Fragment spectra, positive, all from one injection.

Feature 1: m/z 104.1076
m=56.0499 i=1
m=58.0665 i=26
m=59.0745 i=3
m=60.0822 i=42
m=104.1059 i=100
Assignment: Ion formula C5H14NO+; adduct and structure open. A better scan would help confirm this. Observed at 0.4 min.

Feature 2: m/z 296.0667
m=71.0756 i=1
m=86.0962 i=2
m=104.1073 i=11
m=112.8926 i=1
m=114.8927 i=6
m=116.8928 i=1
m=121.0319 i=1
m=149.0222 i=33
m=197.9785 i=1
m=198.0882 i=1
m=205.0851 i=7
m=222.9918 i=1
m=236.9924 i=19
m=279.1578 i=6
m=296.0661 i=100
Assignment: Tentative composition C8H20KNO6P+. Observed at 0.4 min.

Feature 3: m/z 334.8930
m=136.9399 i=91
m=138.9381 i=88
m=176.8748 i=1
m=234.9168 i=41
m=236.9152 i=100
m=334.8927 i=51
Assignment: Likely inorganic or metal-containing ion. Confidence 0.80. Observed at 0.4 min.

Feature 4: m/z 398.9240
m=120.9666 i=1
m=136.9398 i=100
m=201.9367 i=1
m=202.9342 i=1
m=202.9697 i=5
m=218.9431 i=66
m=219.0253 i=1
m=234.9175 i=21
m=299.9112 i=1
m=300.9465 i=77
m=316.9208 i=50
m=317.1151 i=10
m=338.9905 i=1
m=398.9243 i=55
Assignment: Likely inorganic or metal-containing ion. Confidence 0.80. Observed at 0.4 min.

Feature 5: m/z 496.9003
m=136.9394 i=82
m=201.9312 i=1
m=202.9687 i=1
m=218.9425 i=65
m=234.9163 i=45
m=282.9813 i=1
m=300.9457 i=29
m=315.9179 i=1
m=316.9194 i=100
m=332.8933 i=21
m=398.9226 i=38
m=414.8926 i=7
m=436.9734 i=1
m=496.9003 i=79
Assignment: Likely inorganic or metal-containing ion. Confidence 0.80. Observed at 0.4 min.

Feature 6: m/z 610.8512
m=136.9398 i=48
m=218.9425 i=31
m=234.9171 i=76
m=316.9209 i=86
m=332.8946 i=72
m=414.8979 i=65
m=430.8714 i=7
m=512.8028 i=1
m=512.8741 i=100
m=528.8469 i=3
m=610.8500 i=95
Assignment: Likely inorganic or metal-containing ion. Confidence 0.80. Observed at 0.4 min.

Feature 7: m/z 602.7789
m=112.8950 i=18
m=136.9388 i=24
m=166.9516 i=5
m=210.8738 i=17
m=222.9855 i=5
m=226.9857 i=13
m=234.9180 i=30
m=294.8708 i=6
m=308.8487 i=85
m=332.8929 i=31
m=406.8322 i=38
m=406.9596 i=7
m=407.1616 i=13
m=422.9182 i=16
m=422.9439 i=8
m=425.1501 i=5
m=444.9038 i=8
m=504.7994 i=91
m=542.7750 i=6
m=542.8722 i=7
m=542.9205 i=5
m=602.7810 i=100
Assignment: Likely inorganic or metal-containing ion. Confidence 0.80. Observed at 0.5 min.

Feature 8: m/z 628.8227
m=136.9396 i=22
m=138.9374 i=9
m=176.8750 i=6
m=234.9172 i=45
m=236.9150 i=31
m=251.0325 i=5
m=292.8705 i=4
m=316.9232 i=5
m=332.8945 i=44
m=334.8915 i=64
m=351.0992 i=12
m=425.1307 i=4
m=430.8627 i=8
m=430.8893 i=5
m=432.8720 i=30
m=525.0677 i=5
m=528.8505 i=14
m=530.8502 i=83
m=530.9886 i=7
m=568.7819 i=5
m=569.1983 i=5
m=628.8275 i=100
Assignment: Likely inorganic or metal-containing ion. Confidence 0.80. Observed at 0.5 min.

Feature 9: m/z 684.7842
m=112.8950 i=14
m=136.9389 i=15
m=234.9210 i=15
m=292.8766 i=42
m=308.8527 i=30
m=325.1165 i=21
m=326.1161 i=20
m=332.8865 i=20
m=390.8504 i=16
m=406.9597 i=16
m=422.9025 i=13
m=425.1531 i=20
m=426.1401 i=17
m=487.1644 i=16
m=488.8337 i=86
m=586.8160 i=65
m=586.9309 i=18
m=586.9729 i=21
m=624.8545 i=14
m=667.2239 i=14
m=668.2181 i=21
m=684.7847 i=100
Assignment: Likely inorganic or metal-containing ion. A better scan would help confirm this. Confidence 0.71. Observed at 0.5 min.

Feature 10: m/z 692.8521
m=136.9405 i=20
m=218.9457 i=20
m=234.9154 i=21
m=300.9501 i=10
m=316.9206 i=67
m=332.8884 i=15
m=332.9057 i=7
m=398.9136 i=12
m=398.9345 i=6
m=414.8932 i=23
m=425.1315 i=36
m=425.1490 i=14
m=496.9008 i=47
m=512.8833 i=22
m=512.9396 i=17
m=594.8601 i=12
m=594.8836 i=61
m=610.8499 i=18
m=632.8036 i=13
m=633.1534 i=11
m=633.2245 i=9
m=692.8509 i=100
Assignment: Likely inorganic or metal-containing ion. Confidence 0.80. Observed at 0.5 min.

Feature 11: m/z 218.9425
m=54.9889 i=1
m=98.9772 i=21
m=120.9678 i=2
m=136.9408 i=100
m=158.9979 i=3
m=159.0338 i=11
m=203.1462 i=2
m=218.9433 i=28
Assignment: Likely inorganic or metal-containing ion. Confidence 0.80. Observed at 0.5 min.

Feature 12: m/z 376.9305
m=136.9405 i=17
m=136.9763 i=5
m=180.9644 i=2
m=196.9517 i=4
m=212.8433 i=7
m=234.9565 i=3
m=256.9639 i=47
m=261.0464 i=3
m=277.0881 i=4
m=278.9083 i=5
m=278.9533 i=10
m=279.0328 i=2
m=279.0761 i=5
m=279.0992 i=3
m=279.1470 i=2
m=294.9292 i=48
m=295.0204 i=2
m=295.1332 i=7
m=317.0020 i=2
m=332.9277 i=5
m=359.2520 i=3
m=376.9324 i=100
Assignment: Likely inorganic or metal-containing ion. Confidence 0.80. Observed at 0.5 min.

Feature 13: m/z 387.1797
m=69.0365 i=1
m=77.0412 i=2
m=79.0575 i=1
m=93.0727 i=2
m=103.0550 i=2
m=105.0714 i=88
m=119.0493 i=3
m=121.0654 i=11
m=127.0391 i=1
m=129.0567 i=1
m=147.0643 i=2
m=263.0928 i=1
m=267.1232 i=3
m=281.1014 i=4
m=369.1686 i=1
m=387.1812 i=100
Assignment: Ion formula C22H27O6+; adduct and structure open. A better scan would help confirm this. Observed at 0.5 min.

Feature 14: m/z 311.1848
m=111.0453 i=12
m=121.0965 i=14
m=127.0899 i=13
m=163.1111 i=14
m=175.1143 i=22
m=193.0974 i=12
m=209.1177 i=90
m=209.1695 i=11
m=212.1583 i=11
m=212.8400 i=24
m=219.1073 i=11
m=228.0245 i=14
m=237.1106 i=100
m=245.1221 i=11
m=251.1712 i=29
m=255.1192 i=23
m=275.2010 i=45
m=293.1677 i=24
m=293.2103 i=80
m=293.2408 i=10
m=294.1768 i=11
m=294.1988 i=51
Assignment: Fragments with one fitting formula: 121.0965 C4H13N2O2+. Observed at 0.5 min.

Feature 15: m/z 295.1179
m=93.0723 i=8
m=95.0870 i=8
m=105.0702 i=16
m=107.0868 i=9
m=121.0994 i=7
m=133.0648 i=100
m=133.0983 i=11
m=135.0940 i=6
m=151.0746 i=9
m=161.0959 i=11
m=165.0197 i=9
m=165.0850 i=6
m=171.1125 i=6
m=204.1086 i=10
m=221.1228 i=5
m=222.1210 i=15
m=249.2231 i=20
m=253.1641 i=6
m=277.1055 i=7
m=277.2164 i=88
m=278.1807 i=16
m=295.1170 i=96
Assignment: Losses from the precursor: C6H10O5 to 133.0648. Fragments with one fitting formula: 105.0702 C8H9+. Observed at 0.8 min.

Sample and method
Run type: pooled QC
Method: QTOF positive mode
Data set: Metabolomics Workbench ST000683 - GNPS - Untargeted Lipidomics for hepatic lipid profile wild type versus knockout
